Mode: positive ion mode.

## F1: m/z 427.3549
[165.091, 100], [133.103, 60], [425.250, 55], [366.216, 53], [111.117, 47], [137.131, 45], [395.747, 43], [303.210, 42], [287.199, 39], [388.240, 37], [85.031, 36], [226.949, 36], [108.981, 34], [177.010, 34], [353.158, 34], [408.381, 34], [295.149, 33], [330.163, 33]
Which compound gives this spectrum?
Best ion formula, uncertain: C29H47O2+. A better scan would help confirm this. Retention 8.7 min.

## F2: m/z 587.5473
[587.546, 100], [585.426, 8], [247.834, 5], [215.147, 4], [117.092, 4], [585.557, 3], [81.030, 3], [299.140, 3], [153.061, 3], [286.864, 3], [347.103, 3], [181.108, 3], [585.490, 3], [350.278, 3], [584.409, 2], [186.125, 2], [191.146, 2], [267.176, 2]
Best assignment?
Best ion formula, uncertain: C36H72N2NaO2+. Another ion of the same compound would help confirm this. Retention 8.7 min.

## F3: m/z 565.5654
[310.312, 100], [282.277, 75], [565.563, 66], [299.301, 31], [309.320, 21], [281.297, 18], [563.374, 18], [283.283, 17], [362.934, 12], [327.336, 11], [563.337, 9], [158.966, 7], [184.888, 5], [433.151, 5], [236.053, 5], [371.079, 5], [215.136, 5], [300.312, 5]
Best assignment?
Composition C36H73N2O2+; not identified further. A better scan would help confirm this. Retention 8.8 min.

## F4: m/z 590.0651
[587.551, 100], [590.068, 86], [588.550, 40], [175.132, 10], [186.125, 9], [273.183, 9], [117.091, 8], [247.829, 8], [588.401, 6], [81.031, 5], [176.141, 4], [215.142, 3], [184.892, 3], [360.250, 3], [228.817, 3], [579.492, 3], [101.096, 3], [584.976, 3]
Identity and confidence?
Reads as inorganic or metal-containing ion. Retention 8.8 min.

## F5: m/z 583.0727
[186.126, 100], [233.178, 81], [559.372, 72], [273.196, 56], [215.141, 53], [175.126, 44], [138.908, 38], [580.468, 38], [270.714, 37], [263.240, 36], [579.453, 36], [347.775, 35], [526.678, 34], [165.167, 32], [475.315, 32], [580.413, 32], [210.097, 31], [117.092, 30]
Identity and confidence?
Reads as inorganic or metal-containing ion. A better scan would help confirm this. Retention 8.8 min.

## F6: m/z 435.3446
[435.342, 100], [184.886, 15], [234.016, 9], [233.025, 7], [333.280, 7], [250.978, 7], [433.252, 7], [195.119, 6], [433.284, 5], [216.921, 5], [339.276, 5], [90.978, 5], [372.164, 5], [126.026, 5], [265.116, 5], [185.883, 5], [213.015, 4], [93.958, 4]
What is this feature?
Best ion formula, uncertain: C25H48NaO4+. Another ion of the same compound would help confirm this. Retention 8.9 min.

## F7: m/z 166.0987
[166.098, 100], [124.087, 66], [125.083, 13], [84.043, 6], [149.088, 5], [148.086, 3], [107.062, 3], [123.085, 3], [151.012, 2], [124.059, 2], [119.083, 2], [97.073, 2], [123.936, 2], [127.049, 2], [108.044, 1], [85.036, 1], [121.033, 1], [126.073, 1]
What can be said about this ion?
Best ion formula, uncertain: C8H12N3O+. A better scan would help confirm this. Retention 8.9 min.
Structure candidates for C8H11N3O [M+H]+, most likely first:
N-(2,5-dimethylpyrimidin-4-yl)acetamide, CC(=O)Nc1nc(C)ncc1C (in silico), p=0.06
CC(=O)Nc1cnc(C)nc1C (in silico), p=0.03
CC(=O)Nc1nc(C)cnc1C (in silico), p=0.03
something else, p=0.88
Peaks:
124.087 C6H10N3+ (loss of C2H2O)
166.098 C8H12N3O+ (precursor)

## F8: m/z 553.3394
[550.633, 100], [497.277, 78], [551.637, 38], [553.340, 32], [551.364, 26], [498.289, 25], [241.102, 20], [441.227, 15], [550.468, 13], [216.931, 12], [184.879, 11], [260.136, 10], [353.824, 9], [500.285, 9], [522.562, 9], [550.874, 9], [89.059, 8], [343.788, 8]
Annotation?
Mass differences fit C4H8 to 497.277. Low-mass fragments fit 89.059 C4H9O2+. Formula: undetermined. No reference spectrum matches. Retention 8.9 min.

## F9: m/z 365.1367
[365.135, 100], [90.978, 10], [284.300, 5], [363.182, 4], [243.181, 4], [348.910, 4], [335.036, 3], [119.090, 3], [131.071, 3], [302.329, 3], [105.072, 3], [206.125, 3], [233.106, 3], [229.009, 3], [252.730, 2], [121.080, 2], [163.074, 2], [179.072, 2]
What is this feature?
Best ion formula, uncertain: C20H22NaO5+. Retention 8.9 min.

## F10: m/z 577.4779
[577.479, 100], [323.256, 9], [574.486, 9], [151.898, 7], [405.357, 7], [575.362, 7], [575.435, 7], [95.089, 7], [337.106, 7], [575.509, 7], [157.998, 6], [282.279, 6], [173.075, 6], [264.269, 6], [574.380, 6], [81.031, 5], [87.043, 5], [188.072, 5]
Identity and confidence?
Best ion formula, uncertain: C34H66NaO5+. A better scan would help confirm this. Retention 8.9 min.

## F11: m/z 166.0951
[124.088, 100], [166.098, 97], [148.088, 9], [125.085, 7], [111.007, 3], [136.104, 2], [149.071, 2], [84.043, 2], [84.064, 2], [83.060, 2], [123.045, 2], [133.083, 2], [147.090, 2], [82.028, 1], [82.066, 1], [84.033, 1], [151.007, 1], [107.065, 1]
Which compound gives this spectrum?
C8H12N3O+; most likely C8H11N3O as [M+H]+. No structure assigned. Retention 8.9 min.
Structure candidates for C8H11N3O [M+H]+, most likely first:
CC(=O)Nc1ccc(C)c(N)n1 (in silico), p=0.08
CC(=O)Nc1cc(C)cc(N)n1 (in silico), p=0.04
CC(=O)Nc1nc(N)ccc1C (in silico), p=0.03
something else, p=0.85
Peaks:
124.088 C6H10N3+ (loss of C2H2O)
148.088 C8H10N3+ (loss of H2O)
166.098 C8H12N3O+ (precursor)

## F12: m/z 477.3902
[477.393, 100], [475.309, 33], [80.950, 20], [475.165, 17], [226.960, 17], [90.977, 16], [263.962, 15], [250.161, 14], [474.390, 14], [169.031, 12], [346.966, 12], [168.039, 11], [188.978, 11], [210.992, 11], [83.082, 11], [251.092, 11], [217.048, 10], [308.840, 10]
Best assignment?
Best ion formula, uncertain: C28H54NaO4+. Another ion of the same compound would help confirm this. Much of the strong signal is not assigned to this ion. Retention 9.0 min.

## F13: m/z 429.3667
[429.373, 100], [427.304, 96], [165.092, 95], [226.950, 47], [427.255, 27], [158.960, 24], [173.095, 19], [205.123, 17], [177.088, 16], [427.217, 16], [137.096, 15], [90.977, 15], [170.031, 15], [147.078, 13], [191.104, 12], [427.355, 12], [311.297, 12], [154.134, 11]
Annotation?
Low-mass fragments fit 165.092 C10H13O2+. Formula: undetermined. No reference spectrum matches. Retention 9.0 min.

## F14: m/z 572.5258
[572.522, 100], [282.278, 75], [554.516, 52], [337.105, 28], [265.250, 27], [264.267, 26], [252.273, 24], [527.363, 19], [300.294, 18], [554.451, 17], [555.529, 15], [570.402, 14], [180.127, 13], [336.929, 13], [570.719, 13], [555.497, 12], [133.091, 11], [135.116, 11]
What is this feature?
Tentatively the lipid Cer 34:0;O4 (C34H69NO5, [M+H]+). Retention 9.1 min.

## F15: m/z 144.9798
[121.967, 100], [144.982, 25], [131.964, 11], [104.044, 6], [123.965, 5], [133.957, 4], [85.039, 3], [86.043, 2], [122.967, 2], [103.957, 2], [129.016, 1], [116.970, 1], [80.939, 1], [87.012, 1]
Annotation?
Reads as inorganic or metal-containing ion. Retention 9.1 min.

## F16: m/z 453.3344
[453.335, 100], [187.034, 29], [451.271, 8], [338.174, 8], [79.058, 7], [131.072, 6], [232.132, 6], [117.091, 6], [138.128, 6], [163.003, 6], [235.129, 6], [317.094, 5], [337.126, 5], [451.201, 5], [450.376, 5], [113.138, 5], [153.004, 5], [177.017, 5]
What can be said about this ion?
Best ion formula, uncertain: C30H45O3+. A better scan would help confirm this. Retention 9.1 min.

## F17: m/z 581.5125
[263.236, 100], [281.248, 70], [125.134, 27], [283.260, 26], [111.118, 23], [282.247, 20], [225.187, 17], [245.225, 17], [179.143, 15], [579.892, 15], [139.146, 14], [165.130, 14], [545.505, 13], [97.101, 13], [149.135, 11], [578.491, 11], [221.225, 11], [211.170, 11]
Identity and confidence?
C36H69O5+; most likely C36H68O5 as [M+H]+. No structure assigned. Retention 9.1 min.
Peaks:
97.101 C7H13+
179.143 C12H19O+
211.170 C13H23O2+
245.225 C18H29+
263.236 C18H31O+
281.248 C18H33O2+

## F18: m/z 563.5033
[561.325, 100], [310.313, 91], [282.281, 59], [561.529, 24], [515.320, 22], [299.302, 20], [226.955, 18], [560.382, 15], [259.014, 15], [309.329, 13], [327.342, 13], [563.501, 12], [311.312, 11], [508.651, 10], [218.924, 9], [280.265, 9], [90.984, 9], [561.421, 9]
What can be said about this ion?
Best ion formula, uncertain: C36H67O4+. A better scan would help confirm this. Much of the strong signal is not assigned to this ion. Retention 9.1 min.

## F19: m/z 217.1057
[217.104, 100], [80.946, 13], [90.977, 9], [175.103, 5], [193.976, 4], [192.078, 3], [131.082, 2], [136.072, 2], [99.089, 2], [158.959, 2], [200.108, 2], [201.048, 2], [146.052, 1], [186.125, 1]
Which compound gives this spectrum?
Reads as inorganic or metal-containing ion. A better scan would help confirm this. Retention 9.1 min.

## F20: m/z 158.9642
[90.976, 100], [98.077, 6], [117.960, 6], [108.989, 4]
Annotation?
Reads as inorganic or metal-containing ion. Retention 9.2 min.

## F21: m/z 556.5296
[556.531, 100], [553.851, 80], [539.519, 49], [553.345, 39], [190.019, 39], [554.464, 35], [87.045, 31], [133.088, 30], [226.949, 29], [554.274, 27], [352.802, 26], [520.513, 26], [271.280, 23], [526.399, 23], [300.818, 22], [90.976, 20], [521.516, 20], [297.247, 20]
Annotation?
Composition C34H70NO4+; not identified further. A better scan would help confirm this. Much of the strong signal is not assigned to this ion. Retention 9.2 min.

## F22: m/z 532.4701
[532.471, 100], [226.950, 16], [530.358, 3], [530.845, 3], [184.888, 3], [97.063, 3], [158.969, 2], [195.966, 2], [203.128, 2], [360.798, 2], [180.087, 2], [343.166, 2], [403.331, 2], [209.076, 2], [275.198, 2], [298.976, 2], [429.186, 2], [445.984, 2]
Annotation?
Composition C32H63NNaO3+; not identified further. Another ion of the same compound would help confirm this. Retention 9.2 min.

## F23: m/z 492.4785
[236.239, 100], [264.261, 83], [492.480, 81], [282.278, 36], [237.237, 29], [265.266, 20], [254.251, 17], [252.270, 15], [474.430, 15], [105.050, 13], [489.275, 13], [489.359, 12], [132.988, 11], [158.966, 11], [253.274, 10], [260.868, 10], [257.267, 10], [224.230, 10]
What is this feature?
Likely the lipid Cer 32:1;O2 (C32H63NO3, [M+H-H2O]+). Much of the strong signal is not assigned to this ion. Retention 9.2 min.

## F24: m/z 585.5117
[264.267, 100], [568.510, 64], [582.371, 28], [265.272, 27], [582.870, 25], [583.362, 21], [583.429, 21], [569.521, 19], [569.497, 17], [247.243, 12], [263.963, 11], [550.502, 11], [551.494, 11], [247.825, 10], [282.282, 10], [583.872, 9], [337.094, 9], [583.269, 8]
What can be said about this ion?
Best ion formula, uncertain: C35H69O6+. A better scan would help confirm this. Much of the strong signal is not assigned to this ion. Retention 9.2 min.

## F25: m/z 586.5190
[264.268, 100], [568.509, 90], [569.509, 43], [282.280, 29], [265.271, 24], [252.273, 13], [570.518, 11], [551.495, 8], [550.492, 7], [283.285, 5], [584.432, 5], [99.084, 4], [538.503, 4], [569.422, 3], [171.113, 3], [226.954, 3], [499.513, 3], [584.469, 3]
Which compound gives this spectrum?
C38H68NO3+; most likely C38H67NO3 as [M+H]+. No structure assigned. A better scan would help confirm this. Retention 9.2 min.
Peaks:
264.268 C18H34N+
282.280 C18H36NO+
568.509 C38H66NO2+ (loss of H2O)

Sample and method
Species: Homo sapiens
Acquired on: impact
Preparation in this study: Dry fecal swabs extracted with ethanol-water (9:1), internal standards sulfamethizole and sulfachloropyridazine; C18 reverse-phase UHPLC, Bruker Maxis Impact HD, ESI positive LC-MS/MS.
Sample metadata: time: day 6; method: C18 reverse phase, ESI positive, Maxis Impact HD; extract: ethanol-water (9:1); clinical group: healthy; material: feces
Data set: Malawi Legume Study
Tags: Stool, metabolomics
MassIVE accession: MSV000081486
